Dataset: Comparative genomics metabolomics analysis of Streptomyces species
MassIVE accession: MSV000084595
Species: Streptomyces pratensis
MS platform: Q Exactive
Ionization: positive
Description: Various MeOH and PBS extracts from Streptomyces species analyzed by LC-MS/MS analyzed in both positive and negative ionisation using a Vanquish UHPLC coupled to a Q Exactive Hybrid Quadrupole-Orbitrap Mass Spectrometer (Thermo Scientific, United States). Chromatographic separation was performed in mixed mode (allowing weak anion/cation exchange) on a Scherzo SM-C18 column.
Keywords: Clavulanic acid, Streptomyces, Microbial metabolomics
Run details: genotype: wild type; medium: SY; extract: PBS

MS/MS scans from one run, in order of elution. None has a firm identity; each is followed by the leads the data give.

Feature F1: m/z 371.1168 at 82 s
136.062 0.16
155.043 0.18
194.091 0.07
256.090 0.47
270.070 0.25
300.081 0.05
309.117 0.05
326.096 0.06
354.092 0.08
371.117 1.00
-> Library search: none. Ranked ion formulas (unconfirmed): C12H20N4NaO8+ 0.24. Losses from the precursor: NH3 to 354.092, CH3NO to 326.096. Low-mass fragments fit 136.062 C5H6N5+.

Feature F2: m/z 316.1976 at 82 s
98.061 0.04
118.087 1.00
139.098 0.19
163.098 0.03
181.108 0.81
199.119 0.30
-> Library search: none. Ranked ion formulas (unconfirmed): C13H26N5O4+ 0.51. Top candidate: [M+H]+ of C13H25N5O4. If C13H26N5O4+: assigned ions: 199.119 C8H15N4O2+, 181.108 C8H13N4O+, 139.098 C6H11N4+, 118.087 C5H12NO2+, 98.061 C5H8NO+.

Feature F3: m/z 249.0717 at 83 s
70.030 0.77 C3H4NO+
74.024 0.71 C2H4NO2+
88.040 0.76 C3H6NO2+
116.035 0.34 C4H6NO3+
118.087 0.22 C5H12NO2+
132.113 0.13
134.019 0.17
134.045 1.00 C4H8NO4+
203.066 0.29 C7H11N2O5+ loss of CH2O2
249.071 0.33 precursor
-> Tentatively Aspartyl-Aspartate, NC(CC(=O)O)C(=O)NC(CC(=O)O)C(=O)O or a related isomer (C8H12N2O7, [M+H]+). Likely class: Carboxylic acids and derivatives.
Structure candidates for C8H12N2O7 [M+H]+, most likely first: 24% Aspartyl-Aspartate, NC(CC(=O)O)C(=O)NC(CC(=O)O)C(=O)O; 11% 2-((S)-3-Amino-3-carboxypropanamido)succinic acid, NC(CC(=O)NC(CC(=O)O)C(=O)O)C(=O)O; 65% not listed

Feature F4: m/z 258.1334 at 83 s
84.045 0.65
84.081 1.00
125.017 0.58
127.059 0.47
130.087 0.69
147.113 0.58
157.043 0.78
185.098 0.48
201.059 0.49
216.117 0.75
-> Best ion formula, uncertain: C12H20NO5+. Much of the strong signal is not assigned to this ion.

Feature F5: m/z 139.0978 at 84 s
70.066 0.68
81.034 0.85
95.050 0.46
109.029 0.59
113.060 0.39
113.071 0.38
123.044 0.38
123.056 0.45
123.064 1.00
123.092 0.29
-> Likely formula C6H10N4 ([M+H]+, ion C6H11N4+). Much of the strong signal is not assigned to this ion.

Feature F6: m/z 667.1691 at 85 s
85.029 0.05 C4H5O2+
169.047 0.05 C6H10NaO4+
187.058 0.10 C6H12NaO5+
199.021 0.19 C6H8NaO6+
309.059 0.06 C12H14NaO8+
327.069 0.37 C12H16NaO9+
345.080 0.26 C12H18NaO10+
363.090 1.00 C12H20NaO11+
551.159 0.07 C20H32NaO16+
667.170 0.42 precursor
-> Tentatively CC1OC(O)C(OC2OC(C(=O)O)C(OC3OC(C)C(O)C(O)C3OC3OC(C(=O)O)=CC(O)C3O)C(O)C2O)C(O)C1O or a related isomer (C24H36O20, [M+Na]+). Likely class: Organooxygen compounds.
Structure candidates for C24H36O20 [M+Na]+, most likely first: 55% CC1OC(O)C(OC2OC(C(=O)O)C(OC3OC(C)C(O)C(O)C3OC3OC(C(=O)O)=CC(O)C3O)C(O)C2O)C(O)C1O; 6% CC1OC(O)C(OC2OC(C(=O)O)C(OC3OC(C)C(O)C(OC4OC(C(=O)O)=CC(O)C4O)C3O)C(O)C2O)C(O)C1O; 39% not listed

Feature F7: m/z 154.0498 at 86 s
84.045 0.45 C4H6NO+ loss of C3H2O2
86.061 0.81
95.061 0.64
108.045 0.21 C6H6NO+ loss of CH2O2
108.081 0.20
110.060 0.56 C6H8NO+ loss of CO2
112.040 0.34 C5H6NO2+ loss of C2H2O
126.055 0.71 C6H8NO2+ loss of CO
136.040 0.25 C7H6NO2+ loss of H2O
154.050 1.00 precursor
-> Likely formula C7H7NO3 ([M+H]+, ion C7H8NO3+).
Structure candidates for C7H7NO3 [M+H]+, most likely first: 10% 5-Aminosalicylic acid, Nc1ccc(O)c(C(=O)O)c1; 90% not listed

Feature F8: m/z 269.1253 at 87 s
83.050 0.25 C5H7O+
84.082 0.07 C5H10N+
85.029 0.13 C4H5O2+
110.072 1.00 C5H8N3+
111.044 0.20 C6H7O2+
139.087 0.07 C7H11N2O+
141.018 0.09 C6H5O4+
143.118 0.17 C7H15N2O+
156.077 0.73 C6H10N3O2+
168.065 0.10 C8H10NO3+
-> Likely formula C11H16N4O4 ([M+H]+, ion C11H17N4O4+). Likely class: Carboxylic acids and derivatives.
Structure candidates for C11H16N4O4 [M+H]+, most likely first: 42% N-Acetyl-L-carnosine, CC(=O)NCCC(=O)NC(Cc1cnc[nH]1)C(=O)O; 6% Hydroxyprolyl-Histidine, O=C(O)C(Cc1cnc[nH]1)NC(=O)C1CC(O)CN1; 6% CCC(=O)NCC(=O)NC(Cc1cnc[nH]1)C(=O)O; 46% not listed

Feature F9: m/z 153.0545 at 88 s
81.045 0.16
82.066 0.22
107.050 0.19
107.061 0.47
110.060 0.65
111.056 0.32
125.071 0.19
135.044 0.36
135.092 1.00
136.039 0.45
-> Likely formula C8H8O3 ([M+H]+, ion C8H9O3+).

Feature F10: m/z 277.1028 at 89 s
70.066 0.18 C4H8N+
84.045 0.73 C4H6NO+
86.061 0.14 C4H8NO+
112.040 0.19 C5H6NO2+
126.055 1.00 C6H8NO2+
130.050 0.15 C5H8NO3+
140.034 0.13 C6H6NO3+
158.045 0.30 C6H8NO4+
200.056 0.72 C8H10NO5+ loss of C2H7NO2
259.093 0.38 C10H15N2O6+ loss of H2O
-> Tentatively 4,5-diacetamido-3,6-dihydroxyoxane-2-carboxylic acid, CC(=O)NC1C(O)OC(C(=O)O)C(O)C1NC(C)=O or a related isomer (C10H16N2O7, [M+H]+).
Structure candidates for C10H16N2O7 [M+H]+, most likely first: 39% 4,5-diacetamido-3,6-dihydroxyoxane-2-carboxylic acid, CC(=O)NC1C(O)OC(C(=O)O)C(O)C1NC(C)=O; 9% 4,5-diacetamido-2,3-dihydroxy-6-oxohexanoic acid, CC(=O)NC(C=O)C(NC(C)=O)C(O)C(O)C(=O)O; 52% not listed

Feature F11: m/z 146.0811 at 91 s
72.045 0.13 C3H6NO+ loss of C3H6O2
74.061 0.25 C3H8NO+ loss of C3H4O2
86.061 1.00 C4H8NO+ loss of C2H4O2
87.045 0.64 C4H7O2+ loss of C2H5NO
87.056 0.54
104.071 0.93 C4H10NO2+ loss of C2H2O
128.034 0.16
128.071 0.20 C6H10NO2+ loss of H2O
129.066 0.76
146.081 0.15 precursor
-> Likely formula C6H11NO3 ([M+H]+, ion C6H12NO3+). Likely class: Carboxylic acids and derivatives.

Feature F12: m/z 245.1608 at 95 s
70.066 0.20 C4H8N+
90.055 0.10 C3H8NO2+
96.045 0.11 C5H6NO+
110.060 0.07 C6H8NO+
113.071 0.08 C5H9N2O+
114.055 1.00 C5H8NO2+
116.082 0.08 C4H10N3O+
156.065 0.10 C7H10NO3+ loss of C3H11N3
158.081 0.08 C7H12NO3+ loss of C3H9N3
245.160 0.24 precursor
-> Likely formula C10H20N4O3 ([M+H]+, ion C10H21N4O3+). Likely class: Carboxylic acids and derivatives. This scan alone may not settle the call.
Structure candidates for C10H20N4O3 [M+H]+, most likely first: 8% CC(=O)NC(CCCNC(=N)N(C)C)C(=O)O (in silico); 3% CN=C(NC)NCCCC(NC(C)=O)C(=O)O (in silico); 89% not listed

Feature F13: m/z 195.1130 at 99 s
70.066 0.90 C4H8N+
72.081 1.00 C4H10N+
98.061 0.40 C5H8NO+ loss of C5H7NO
100.076 0.17 C5H10NO+ loss of C5H5NO
124.112 0.34 C8H14N+ loss of C2HNO2
138.064 0.17
141.139 0.18
151.087 0.69 C8H11N2O+ loss of C2H4O
169.134 0.51
179.081 0.24 C9H11N2O2+ loss of CH4
-> Likely formula C10H14N2O2 ([M+H]+, ion C10H15N2O2+).

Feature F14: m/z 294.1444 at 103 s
70.066 0.14 C4H8N+
72.082 0.14 C4H10N+
84.081 1.00 C5H10N+
85.085 0.12
100.076 0.18 C5H10NO+
123.056 0.13 C6H7N2O+
126.092 0.13 C7H12NO+
130.087 0.36 C6H12NO2+
165.112 0.13
294.145 0.83 precursor
-> Best ion formula, uncertain: C14H20N3O4+.

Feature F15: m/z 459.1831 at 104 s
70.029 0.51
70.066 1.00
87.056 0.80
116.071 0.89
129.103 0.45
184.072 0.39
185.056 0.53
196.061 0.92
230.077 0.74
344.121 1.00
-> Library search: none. No formula scored well. Low-mass fragments fit 129.103 C6H13N2O+, 116.071 C5H10NO2+, 87.056 C3H7N2O+.

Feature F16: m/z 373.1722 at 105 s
70.066 0.38 C4H8N+
84.045 0.34 C4H6NO+
84.081 0.74 C5H10N+
128.071 1.00 C6H10NO2+
129.102 0.43 C6H13N2O+
155.082 0.27 C7H11N2O2+
173.092 0.36 C7H13N2O3+
183.077 0.25 C8H11N2O3+
191.103 0.36 C7H15N2O4+
373.172 0.46 precursor
-> Best ion formula, uncertain: C15H25N4O7+.

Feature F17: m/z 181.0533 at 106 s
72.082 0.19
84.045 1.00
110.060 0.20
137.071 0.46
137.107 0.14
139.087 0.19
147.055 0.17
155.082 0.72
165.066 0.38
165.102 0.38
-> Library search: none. No formula scored well.

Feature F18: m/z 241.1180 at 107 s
70.066 0.60 C4H8N+
84.045 0.17 C4H6NO+
84.081 1.00 C5H10N+
98.985 0.32
113.071 0.16 C5H9N2O+
128.071 0.63 C6H10NO2+
170.080 0.21
183.058 0.20
225.088 0.26 C10H13N2O4+ loss of CH4
225.122 0.23
-> Best ion formula, uncertain: C11H17N2O4+.

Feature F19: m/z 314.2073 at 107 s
85.077 0.09 C4H9N2+
110.072 0.19 C5H8N3+
114.092 0.11 C6H12NO+
198.160 0.11 C10H20N3O+
201.124 0.09 C9H17N2O3+
215.139 0.07 C10H19N2O3+ loss of C5H9NO
226.155 0.16 C11H20N3O2+ loss of C4H8O2
268.166 0.07 C13H22N3O3+ loss of C2H6O
272.160 0.07 C12H22N3O4+ loss of C3H6
314.207 1.00 precursor
-> Best ion formula, uncertain: C15H28N3O4+. This spectrum alone may not be enough to confirm it.

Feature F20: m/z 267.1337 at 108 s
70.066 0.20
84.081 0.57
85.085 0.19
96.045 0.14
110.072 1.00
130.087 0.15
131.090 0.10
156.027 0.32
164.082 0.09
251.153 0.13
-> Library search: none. No formula scored well. Low-mass fragments fit 130.087 C6H12NO2+, 110.072 C5H8N3+, 96.045 C5H6NO+, 84.081 C5H10N+.

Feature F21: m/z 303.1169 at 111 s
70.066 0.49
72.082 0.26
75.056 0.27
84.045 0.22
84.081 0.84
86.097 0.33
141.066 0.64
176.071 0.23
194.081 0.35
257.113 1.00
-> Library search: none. No formula scored well. Losses from the precursor: CH2O2 to 257.113. Low-mass fragments fit 141.066 C6H9N2O2+, 86.097 C5H12N+, 84.081 C5H10N+, 84.045 C4H6NO+, 75.056 C2H7N2O+, 70.066 C4H8N+.

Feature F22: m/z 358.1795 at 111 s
89.043 0.06 C4H9S+
126.025 0.19 C5H6N2S+•
127.033 0.58 C5H7N2S+
185.098 1.00
186.106 0.06 C8H16N3S+
237.106 0.05 C12H17N2OS+
255.116 0.07 C12H19N2O2S+
314.190 0.74 C15H28N3O2S+ loss of CO2
358.175 0.07
-> Best ion formula, uncertain: C16H28N3O4S+.

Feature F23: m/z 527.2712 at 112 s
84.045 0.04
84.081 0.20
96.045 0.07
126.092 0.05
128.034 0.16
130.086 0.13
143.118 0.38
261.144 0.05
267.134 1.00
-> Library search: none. Ranked ion formulas (unconfirmed): C24H39N4O9+ 0.23. Low-mass fragments fit 143.118 C7H15N2O+, 130.086 C6H12NO2+, 128.034 C5H6NO3+, 126.092 C7H12NO+, 96.045 C5H6NO+, 84.081 C5H10N+.

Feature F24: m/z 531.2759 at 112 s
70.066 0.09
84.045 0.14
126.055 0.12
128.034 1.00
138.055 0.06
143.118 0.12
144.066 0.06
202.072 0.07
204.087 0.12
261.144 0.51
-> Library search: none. No formula scored well. Low-mass fragments fit 144.066 C6H10NO3+, 143.118 C7H15N2O+, 138.055 C7H8NO2+, 128.034 C5H6NO3+, 126.055 C6H8NO2+, 84.045 C4H6NO+.

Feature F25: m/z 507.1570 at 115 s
84.045 0.99 C4H6NO+
102.055 1.00 C4H8NO2+
130.050 0.61 C5H8NO3+
148.061 0.46 C5H10NO4+
182.045 0.42 C8H8NO4+
185.056 0.61 C7H9N2O4+
217.082 0.55 C8H13N2O5+
245.077 0.65 C9H13N2O6+
263.087 0.94 C9H15N2O7+
360.103 0.47 C13H18N3O9+
-> Likely formula C18H26N4O13 ([M+H]+, ion C18H27N4O13+).
Structure candidates for C18H26N4O13 [M+H]+, most likely first: 5% NC(CC(=O)O)C(=O)NC(CCC(=O)O)C(=O)NC(CC(=O)O)C(=O)NC(CCC(=O)O)C(=O)O (in silico); 5% NC(CCC(=O)O)C(=O)NC(CC(=O)O)C(=O)NC(CC(=O)O)C(=O)NC(CCC(=O)O)C(=O)O (in silico); 90% not listed

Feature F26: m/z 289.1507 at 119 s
70.066 0.16 C4H8N+
84.081 0.77 C5H10N+
86.097 0.14 C5H12N+
88.040 0.12 C3H6NO2+
115.087 0.11 C5H11N2O+
126.092 1.00 C7H12NO+
130.050 0.12 C5H8NO3+
157.134 0.14 C8H17N2O+
158.045 0.11 C6H8NO4+
189.124 0.16 C8H17N2O3+
-> Best ion formula, uncertain: C11H21N4O5+. Likely class: Carboxylic acids and derivatives.

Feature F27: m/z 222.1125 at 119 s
86.061 0.19 C4H8NO+
94.066 0.18 C6H8N+
96.045 0.16 C5H6NO+
108.081 0.29 C7H10N+
147.092 0.21
162.091 0.22 C10H12NO+ loss of C2H4O2
165.102 1.00
178.086 0.56 C10H12NO2+ loss of C2H4O
206.081 0.69 C11H12NO3+ loss of CH4
206.118 0.17
-> Likely formula C12H15NO3 ([M+H]+, ion C12H16NO3+).

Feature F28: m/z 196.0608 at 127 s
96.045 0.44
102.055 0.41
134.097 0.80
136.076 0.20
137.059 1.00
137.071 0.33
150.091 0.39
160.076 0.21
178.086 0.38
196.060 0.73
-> Likely formula C9H9NO4 ([M+H]+, ion C9H10NO4+).

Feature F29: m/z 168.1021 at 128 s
70.066 1.00 C4H8N+ loss of C5H6O2
97.040 0.40
98.061 0.31 C5H8NO+ loss of C4H6O
99.056 0.16
109.065 0.16 C7H9O+ loss of C2H5NO
110.061 0.24 C6H8NO+ loss of C3H6O
111.045 0.48 C6H7O2+ loss of C3H7N
141.041 0.24
151.039 0.19
151.086 0.33
-> Likely formula C9H13NO2 ([M+H]+, ion C9H14NO2+).

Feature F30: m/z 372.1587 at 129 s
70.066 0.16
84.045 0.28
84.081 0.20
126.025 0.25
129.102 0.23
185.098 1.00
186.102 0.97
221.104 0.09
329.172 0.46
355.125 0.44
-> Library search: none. No formula scored well. Low-mass fragments fit 129.102 C6H13N2O+, 84.081 C5H10N+, 84.045 C4H6NO+.

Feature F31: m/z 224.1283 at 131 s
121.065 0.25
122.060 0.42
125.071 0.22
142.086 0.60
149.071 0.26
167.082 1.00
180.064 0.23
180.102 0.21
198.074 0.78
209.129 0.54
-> Best ion formula, uncertain: C12H18NO3+. Much of the strong signal is not assigned to this ion.

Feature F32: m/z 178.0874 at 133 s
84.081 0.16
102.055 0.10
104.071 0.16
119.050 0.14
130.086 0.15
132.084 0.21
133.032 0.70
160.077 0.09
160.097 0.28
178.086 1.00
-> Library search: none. No formula scored well. Losses from the precursor: H2O to 160.077. Low-mass fragments fit 84.081 C5H10N+.

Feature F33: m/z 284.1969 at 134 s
70.066 1.00 C4H8N+
72.081 0.26 C4H10N+
84.082 0.21 C5H10N+
138.055 0.27 C7H8NO2+
156.066 0.44 C7H10NO3+
187.108 0.93 C8H15N2O3+ loss of C6H11N
209.045 0.25
224.108 0.22
268.095 0.30
268.153 0.20
-> Best ion formula, uncertain: C14H26N3O3+.

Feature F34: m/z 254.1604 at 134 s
102.092 0.26 C5H12NO+
119.049 0.26 C8H7O+
121.065 0.18 C8H9O+
135.044 0.26 C8H7O2+
149.060 0.24
167.118 0.33 C9H15N2O+ loss of C2H5N3O
177.055 0.20
194.129 0.58 C10H16N3O+ loss of CH4N2O
195.113 0.81 C10H15N2O2+ loss of CH5N3
254.161 1.00 precursor
-> Best ion formula, uncertain: C11H20N5O2+. This scan alone may not settle the call.
Structure candidates for C11H19N5O2 [M+H]+, most likely first: 32% Verpacamide A, NC(N)=NCCCC1NC(=O)C2CCCN2C1=O; 68% not listed
